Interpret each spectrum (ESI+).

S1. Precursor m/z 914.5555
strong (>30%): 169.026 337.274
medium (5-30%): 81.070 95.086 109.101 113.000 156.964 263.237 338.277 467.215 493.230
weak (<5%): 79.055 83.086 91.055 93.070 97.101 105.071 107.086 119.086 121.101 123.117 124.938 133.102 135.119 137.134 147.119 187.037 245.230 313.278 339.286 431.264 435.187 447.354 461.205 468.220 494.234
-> Ion C44H86NO14P2+, likely [2M+NH4]+ of C22H41O7P; structure open. This ion alone may not settle the call. Estimated probability 0.87. It comes off at 317 s.
Annotated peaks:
- 81.070 = C6H9+
- 83.086 = C6H11+
- 95.086 = C7H11+
- 109.101 = C8H13+
- 113.000 = CH6O4P+
- 169.026 = C4H10O5P+
- 263.237 = C18H31O+
- 337.274 = C21H37O3+

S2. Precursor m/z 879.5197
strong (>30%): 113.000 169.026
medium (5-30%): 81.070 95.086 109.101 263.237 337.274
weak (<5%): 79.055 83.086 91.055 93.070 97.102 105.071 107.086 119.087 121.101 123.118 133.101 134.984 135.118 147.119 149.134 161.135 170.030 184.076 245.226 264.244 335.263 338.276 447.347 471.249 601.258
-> By mass alone: 109.101 C8H13+, 95.086 C7H11+, 81.070 C6H9+. No confident formula. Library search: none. It comes off at 317 s.

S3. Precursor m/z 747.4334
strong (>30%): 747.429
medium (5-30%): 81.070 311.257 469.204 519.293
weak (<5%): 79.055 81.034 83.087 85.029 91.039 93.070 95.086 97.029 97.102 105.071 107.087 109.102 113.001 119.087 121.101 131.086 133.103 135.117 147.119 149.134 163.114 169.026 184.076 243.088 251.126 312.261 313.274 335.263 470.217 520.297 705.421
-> Ion formula probably C41H63O12+. Estimated probability 0.78. It comes off at 318 s.
Annotated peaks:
- 79.055 = C6H7+
- 81.034 = C5H5O+
- 81.070 = C6H9+
- 83.087 = C6H11+
- 85.029 = C4H5O2+
- 91.039 = C3H7O3+
- 93.070 = C7H9+
- 95.086 = C7H11+
- 97.029 = C5H5O2+
- 131.086 = C10H11+
- 135.117 = C10H15+
- 243.088 = C11H15O6+
- 311.257 = C19H35O3+
- 313.274 = C19H37O3+
- 470.217 = C23H34O10+•
- 519.293 = C29H43O8+
- 705.421 = C39H61O11+
- 747.429 = precursor

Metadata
Organism or sample type: Zea mays
Instrument: Q-Exactive
Preparation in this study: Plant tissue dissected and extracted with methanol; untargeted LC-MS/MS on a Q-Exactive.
Extract: methanol
Material: corn plant tissue
Treatment: untreated control
Data set: Corn-Bacillus Interaction V
MassIVE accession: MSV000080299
